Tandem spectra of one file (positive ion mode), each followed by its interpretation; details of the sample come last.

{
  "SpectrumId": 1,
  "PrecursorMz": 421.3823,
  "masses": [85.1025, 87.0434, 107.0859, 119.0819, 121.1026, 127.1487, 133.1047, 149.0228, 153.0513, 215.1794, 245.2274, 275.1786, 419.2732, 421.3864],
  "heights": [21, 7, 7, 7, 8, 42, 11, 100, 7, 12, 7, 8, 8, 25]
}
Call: Tentative composition C31H49+. This ion alone may not settle the call. Much of the strong signal is not assigned to this ion. tR 725 s.

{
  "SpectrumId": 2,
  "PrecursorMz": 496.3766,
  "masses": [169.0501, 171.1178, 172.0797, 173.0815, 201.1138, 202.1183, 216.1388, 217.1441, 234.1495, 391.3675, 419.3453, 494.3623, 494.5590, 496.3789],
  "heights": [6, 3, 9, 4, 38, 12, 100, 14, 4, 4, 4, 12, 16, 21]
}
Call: Tentative composition C32H50NO3+. This scan alone may not settle the call. Confidence 0.79. tR 726 s.
Fragment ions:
201.1138: C13H15NO+•
216.1388: C14H18NO+
234.1495: C14H20NO2+
496.3789: C32H50NO3+ precursor

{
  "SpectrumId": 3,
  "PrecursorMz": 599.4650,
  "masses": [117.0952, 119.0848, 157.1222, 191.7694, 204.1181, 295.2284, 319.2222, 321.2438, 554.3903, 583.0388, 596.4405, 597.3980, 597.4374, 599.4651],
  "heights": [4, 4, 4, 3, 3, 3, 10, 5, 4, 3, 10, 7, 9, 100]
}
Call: Fragments with one fitting formula: 157.1222 C9H17O2+, 119.0848 C9H11+. No formula scored well. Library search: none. tR 731 s.

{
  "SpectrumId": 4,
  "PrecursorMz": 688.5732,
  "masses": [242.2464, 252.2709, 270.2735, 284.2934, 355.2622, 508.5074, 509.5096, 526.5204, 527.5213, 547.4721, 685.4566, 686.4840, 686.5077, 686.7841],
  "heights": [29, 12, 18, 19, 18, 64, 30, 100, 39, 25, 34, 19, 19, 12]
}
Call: Ion formula C39H78NO8+; adduct and structure open. This scan alone may not settle the call. tR 736 s.

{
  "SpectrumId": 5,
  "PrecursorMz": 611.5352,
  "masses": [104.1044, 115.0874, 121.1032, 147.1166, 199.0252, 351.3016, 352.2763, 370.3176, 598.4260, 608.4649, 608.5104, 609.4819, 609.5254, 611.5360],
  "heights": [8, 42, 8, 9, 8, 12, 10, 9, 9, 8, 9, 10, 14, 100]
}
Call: Tentatively NAOrn 15:0/16:0, CCCCCCCCCCCCCCC(=O)OC(CCCCCCCC)CCCCCCC(=O)NC(CCCN)C(=O)O or a related isomer (C36H70N2O5, [M+H]+). tR 742 s.

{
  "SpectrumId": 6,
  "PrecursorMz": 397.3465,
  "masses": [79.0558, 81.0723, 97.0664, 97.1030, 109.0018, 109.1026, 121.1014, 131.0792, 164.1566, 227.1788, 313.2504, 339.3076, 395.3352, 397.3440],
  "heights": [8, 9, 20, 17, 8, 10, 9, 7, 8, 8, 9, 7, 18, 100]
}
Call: Tentative composition C28H45O+. This scan alone may not settle the call. tR 748 s.

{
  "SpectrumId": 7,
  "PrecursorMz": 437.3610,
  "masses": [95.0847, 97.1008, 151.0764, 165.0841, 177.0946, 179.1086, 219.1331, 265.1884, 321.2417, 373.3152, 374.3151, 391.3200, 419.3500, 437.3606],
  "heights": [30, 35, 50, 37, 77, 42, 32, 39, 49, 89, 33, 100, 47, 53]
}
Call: Tentative composition C27H49O4+. Much of the strong signal is not assigned to this ion. tR 749 s.

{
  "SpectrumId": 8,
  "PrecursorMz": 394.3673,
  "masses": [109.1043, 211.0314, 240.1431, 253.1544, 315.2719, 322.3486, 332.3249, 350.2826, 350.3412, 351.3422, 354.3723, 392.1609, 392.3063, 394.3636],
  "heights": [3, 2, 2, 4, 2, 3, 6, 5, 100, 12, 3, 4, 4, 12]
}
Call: Tentative composition C25H48NO2+. Confidence 0.78. tR 755 s.
Fragment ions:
350.3412: C23H44NO+ (C2H4O lost)
394.3636: C25H48NO2+ precursor

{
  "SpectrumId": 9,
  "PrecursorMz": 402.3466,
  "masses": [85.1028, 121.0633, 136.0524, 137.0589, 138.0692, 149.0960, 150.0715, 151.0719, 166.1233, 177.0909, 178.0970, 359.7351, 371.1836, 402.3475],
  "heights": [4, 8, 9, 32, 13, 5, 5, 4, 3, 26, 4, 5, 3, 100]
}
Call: Fragments with one fitting formula: 149.0960 C10H13O+. No formula scored well. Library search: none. tR 759 s.

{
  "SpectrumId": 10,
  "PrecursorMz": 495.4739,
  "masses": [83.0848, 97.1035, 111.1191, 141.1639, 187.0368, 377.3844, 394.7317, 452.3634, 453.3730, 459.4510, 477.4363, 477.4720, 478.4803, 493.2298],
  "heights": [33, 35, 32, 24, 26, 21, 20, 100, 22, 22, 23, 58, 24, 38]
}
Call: Fragments with one fitting formula: 141.1639 C10H21+, 83.0848 C6H11+. No formula scored well. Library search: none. tR 806 s.

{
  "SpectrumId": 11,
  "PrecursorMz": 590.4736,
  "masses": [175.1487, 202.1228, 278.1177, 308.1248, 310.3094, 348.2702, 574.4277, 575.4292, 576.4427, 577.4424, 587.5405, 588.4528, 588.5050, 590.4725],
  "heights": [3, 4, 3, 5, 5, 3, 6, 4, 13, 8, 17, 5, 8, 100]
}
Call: Ion formula C34H65NNaO5+; adduct and structure open. This ion alone may not settle the call. tR 809 s.

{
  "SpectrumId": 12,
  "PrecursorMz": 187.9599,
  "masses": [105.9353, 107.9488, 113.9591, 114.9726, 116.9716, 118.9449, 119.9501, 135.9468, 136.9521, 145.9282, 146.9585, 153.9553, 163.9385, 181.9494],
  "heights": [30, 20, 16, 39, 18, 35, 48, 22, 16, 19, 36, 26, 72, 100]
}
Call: Likely inorganic or metal-containing ion. Confidence 0.80. tR 900 s.

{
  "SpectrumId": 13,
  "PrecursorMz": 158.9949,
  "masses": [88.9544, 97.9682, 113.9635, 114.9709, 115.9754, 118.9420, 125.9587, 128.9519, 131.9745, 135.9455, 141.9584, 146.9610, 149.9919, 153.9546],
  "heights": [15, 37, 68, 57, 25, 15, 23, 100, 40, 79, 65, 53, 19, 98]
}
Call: Likely inorganic or metal-containing ion. Confidence 0.65. tR 901 s.

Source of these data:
Organism: Mus musculus
Instrument: maXis
This injection: treatment: poly I:C, Streptococcus; material: feces
Data set: CalTech murine model autism study 2nd set
